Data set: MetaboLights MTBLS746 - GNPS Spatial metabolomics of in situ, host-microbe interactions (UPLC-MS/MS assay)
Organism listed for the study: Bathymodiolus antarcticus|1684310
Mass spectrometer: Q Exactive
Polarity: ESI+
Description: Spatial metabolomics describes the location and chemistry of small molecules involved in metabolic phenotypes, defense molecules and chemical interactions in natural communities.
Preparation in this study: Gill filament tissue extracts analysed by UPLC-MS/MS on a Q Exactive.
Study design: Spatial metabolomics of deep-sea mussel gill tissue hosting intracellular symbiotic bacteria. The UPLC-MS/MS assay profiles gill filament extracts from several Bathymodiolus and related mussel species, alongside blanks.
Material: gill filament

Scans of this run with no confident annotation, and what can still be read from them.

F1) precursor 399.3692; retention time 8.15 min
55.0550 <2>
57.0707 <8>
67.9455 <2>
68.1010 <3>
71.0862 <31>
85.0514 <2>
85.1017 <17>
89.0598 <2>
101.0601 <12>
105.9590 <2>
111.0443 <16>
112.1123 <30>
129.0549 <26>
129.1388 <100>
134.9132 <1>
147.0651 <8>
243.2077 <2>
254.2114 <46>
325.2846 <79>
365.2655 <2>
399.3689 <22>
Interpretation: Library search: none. No confident formula. Fragments with one fitting formula: 129.1388 C7H17N2+, 129.0549 C6H9O3+, 112.1123 C7H14N+, 111.0443 C6H7O2+, 101.0601 C5H9O2+, 85.1017 C6H13+, 71.0862 C5H11+, 57.0707 C4H9+.

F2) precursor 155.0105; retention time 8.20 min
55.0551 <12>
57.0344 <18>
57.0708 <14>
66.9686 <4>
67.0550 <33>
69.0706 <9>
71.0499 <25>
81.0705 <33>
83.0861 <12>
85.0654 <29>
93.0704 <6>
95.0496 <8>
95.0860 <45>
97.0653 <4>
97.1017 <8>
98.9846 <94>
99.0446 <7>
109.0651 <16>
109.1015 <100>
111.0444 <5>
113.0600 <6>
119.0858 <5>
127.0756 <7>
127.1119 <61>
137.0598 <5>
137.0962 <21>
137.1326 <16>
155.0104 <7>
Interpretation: Best ion formula, uncertain: C5H8KO3+. Much of the strong signal is not assigned to this ion.

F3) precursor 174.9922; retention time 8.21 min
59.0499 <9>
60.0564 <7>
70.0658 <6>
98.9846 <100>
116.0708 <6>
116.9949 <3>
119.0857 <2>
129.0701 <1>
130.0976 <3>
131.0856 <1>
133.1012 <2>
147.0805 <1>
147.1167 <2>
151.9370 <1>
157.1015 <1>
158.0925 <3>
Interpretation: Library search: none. No confident formula.

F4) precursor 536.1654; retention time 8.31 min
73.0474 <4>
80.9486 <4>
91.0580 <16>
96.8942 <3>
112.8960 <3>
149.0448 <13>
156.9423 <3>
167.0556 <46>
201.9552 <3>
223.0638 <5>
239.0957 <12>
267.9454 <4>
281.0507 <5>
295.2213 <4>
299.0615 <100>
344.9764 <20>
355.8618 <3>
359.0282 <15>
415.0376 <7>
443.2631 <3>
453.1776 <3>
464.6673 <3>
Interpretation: Likely siloxane background ion.

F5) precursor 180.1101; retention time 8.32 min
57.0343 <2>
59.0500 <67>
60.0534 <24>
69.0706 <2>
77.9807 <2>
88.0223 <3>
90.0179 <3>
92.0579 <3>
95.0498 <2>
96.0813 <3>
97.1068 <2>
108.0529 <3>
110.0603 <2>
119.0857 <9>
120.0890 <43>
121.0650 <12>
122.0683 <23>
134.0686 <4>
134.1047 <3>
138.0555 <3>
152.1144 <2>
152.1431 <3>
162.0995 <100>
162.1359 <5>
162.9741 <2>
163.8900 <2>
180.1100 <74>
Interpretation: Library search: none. No confident formula. Losses from the precursor: H2O to 162.0995, C2H4O2 to 120.0890. Fragments with one fitting formula: 59.0500 C3H7O+.

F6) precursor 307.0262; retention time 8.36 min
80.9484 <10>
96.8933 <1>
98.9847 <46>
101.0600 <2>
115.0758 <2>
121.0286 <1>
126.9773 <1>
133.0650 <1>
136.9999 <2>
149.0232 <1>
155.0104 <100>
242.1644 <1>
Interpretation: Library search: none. Tentative formulas, best first: C8H12NaO11+, score 0.10.

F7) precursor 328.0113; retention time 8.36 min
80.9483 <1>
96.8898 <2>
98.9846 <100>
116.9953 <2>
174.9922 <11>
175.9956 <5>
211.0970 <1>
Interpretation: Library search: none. Tentative formulas, best first: C10H13NNaO6P2+, score 0.15.

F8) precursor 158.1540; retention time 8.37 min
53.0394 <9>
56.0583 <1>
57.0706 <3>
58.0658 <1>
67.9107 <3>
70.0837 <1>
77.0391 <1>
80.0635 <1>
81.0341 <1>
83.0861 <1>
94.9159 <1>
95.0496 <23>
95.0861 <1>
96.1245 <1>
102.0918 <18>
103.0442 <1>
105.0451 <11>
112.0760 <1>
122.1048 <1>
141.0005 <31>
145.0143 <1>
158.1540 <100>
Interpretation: C9H20NO+; most likely C9H19NO as [M+H]+. No structure assigned.

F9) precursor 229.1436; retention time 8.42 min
55.0550 <17> [C4H7+]
67.0549 <11> [C5H7+]
69.0705 <6> [C5H9+]
81.0704 <30> [C6H9+]
83.0861 <21> [C6H11+]
85.0290 <98> [C4H5O2+]
91.0547 <6> [C7H7+]
93.0704 <6> [C7H9+]
95.0860 <16> [C7H11+]
97.1016 <16> [C7H13+]
107.0859 <12> [C8H11+]
109.1015 <18> [C8H13+]
119.0857 <13> [C9H11+]
121.1013 <7> [C9H13+]
123.1171 <35> [C9H15+]
125.0963 <32> [C8H13O+]
133.1012 <18> [C10H13+ (C2H8O4 lost)]
141.0910 <11> [C8H13O2+ (C4H8O2 lost)]
147.1168 <100> [C11H15+ (CH6O4 lost)]
151.1117 <14> [C10H15O+ (C2H6O3 lost)]
165.1273 <72> [C11H17O+ (CH2O2 + H2O lost)]
169.1219 <7> [C10H17O2+ (C2H4O2 lost)]
175.1116 <28> [C12H15O+ (3 H2O lost)]
189.1120 <13> [C9H17O4+ (C3H4 lost)]
193.1221 <46> [C12H17O2+ (2 H2O lost)]
211.1331 <22> [C12H19O3+ (H2O lost)]
212.1647 <11>
229.1431 <87> [C12H21O4+ (precursor)]
Interpretation: A weak lead: FA 12:2;O2, C12H20O4, [M+H]+.

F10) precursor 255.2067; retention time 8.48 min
57.0707 <3>
63.8931 <2>
64.9913 <3>
71.0499 <3>
80.9484 <38>
81.0705 <16> [C6H9+]
83.0861 <5> [C6H11+]
84.0451 <2>
93.0702 <2>
95.0861 <17> [C7H11+]
98.9847 <92>
100.9889 <3>
109.1015 <13> [C8H13+]
123.1172 <3>
133.1017 <2>
138.8899 <2>
150.9049 <2>
164.8117 <2>
165.1644 <2>
177.1271 <3>
192.1752 <9> [C13H22N+ (CH5NO2 lost)]
210.1852 <100> [C13H24NO+ (CH3NO lost)]
220.1701 <13> [C14H22NO+ (H2O + NH3 lost)]
227.1156 <2>
234.7294 <3>
238.1800 <22> [C14H24NO2+ (NH3 lost)]
Interpretation: Best ion formula, uncertain: C14H27N2O2+.

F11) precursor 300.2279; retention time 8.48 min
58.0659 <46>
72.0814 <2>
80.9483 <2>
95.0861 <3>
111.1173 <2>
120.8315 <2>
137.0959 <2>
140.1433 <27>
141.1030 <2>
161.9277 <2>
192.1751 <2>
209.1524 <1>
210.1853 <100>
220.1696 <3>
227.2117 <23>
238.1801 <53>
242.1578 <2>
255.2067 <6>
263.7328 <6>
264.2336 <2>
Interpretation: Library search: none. Tentative formulas, best first: C15H30N3O3+, score 0.47. Fragments with one fitting formula: 140.1433 C9H18N+, 58.0659 C3H8N+.

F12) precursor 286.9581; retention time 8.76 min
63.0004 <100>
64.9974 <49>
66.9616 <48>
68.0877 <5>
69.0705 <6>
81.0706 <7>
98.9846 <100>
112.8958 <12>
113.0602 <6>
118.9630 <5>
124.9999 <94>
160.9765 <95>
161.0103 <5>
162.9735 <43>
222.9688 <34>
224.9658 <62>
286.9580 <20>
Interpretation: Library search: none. No confident formula. Fragments with one fitting formula: 81.0706 C6H9+, 69.0705 C5H9+.

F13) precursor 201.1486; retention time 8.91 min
55.0551 <14> [C4H7+]
57.0343 <17> [C3H5O+]
57.0707 <15> [C4H9+]
59.0499 <9> [C3H7O+]
67.0549 <19> [C5H7+]
69.0705 <13> [C5H9+]
71.0498 <24> [C4H7O+]
73.0655 <17> [C4H9O+]
80.9484 <11>
81.0705 <85> [C6H9+]
82.9455 <19>
83.0861 <49> [C6H11+]
85.0653 <13> [C5H9O+]
95.0860 <100> [C7H11+]
97.1017 <24> [C7H13+]
99.0445 <10> [C5H7O2+]
107.0860 <23> [C8H11+ (C3H10O3 lost)]
109.1015 <36> [C8H13+ (C3H8O3 lost)]
114.0553 <31>
116.9665 <9>
123.1169 <19> [C9H15+ (C2H6O3 lost)]
137.0962 <14> [C9H13O+ (C2H8O2 lost)]
137.1325 <86> [C10H17+ (CH2O2 + H2O lost)]
147.1169 <43> [C11H15+ (3 H2O lost)]
155.1431 <12> [C10H19O+ (CH2O2 lost)]
159.1168 <10>
165.1274 <11> [C11H17O+ (2 H2O lost)]
201.1487 <49> [C11H21O3+ (precursor)]
Interpretation: C11H21O3+; most likely C11H20O3 as [M+H]+. No structure assigned.
Candidates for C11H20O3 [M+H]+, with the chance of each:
  9-acetyl pelargonic acid, CC(=O)CCCCCCCCC(=O)O: 26%
  other: 74%

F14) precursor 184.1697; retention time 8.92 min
55.0551 <28> [C4H7+]
57.0343 <31> [C3H5O+]
67.0549 <18> [C5H7+]
69.0705 <49> [C5H9+]
71.0499 <25> [C4H7O+]
81.0705 <99> [C6H9+]
82.0738 <99>
83.0861 <62> [C6H11+]
84.0895 <33>
86.0970 <46> [C5H12N+ (C6H10O lost)]
93.0703 <20> [C7H9+ (C4H13NO lost)]
95.0860 <69> [C7H11+ (C4H11NO lost)]
96.0894 <100>
97.0652 <22> [C6H9O+ (C5H13N lost)]
97.1017 <29> [C7H13+ (C4H9NO lost)]
98.1051 <30>
106.0737 <17>
107.0858 <24> [C8H11+ (C3H11NO lost)]
108.0892 <31>
114.0916 <18> [C6H12NO+ (C5H10 lost)]
120.0890 <18>
121.1014 <20> [C9H13+ (C2H9NO lost)]
124.9998 <20>
138.1359 <81>
148.1200 <36>
149.1325 <57> [C11H17+ (H2O + NH3 lost)]
167.1430 <37> [C11H19O+ (NH3 lost)]
184.1697 <91> [C11H22NO+ (precursor)]
Interpretation: Best ion formula, uncertain: C11H22NO+.
Candidates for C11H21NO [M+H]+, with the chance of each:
  3-[(1S,3R)-2,2,3-trimethylcyclopentyl]propanamide, CC1CCC(CCC(N)=O)C1(C)C: 7%
  other: 93%

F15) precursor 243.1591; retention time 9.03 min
68.0906 <10>
68.0923 <18>
69.0704 <12> [C5H9+]
71.0498 <9> [C4H7O+]
81.0705 <35> [C6H9+]
83.0860 <11> [C6H11+]
93.0705 <9> [C7H9+]
95.0860 <31> [C7H11+]
97.1018 <9> [C7H13+]
107.0859 <10> [C8H11+]
109.1015 <10> [C8H13+]
113.0599 <20> [C6H9O2+]
116.9665 <25>
119.0857 <9> [C9H11+]
127.0758 <10> [C7H11O2+]
133.1014 <10> [C10H13+]
135.1169 <9> [C10H15+]
137.1324 <42> [C10H17+]
147.1170 <10> [C11H15+ (C2H8O4 lost)]
161.1325 <57> [C12H17+ (CH6O4 lost)]
165.1273 <21> [C11H17O+ (C2H6O3 lost)]
177.9570 <16>
179.1428 <34> [C12H19O+ (CH2O2 + H2O lost)]
201.1485 <32> [C11H21O3+ (C2H2O lost)]
207.1380 <28> [C13H19O2+ (2 H2O lost)]
225.1484 <20> [C13H21O3+ (H2O lost)]
226.1803 <45>
243.1592 <100> [C13H23O4+ (precursor)]
Interpretation: A weak lead: FA 13:2;O2, C13H22O4, [M+H]+.
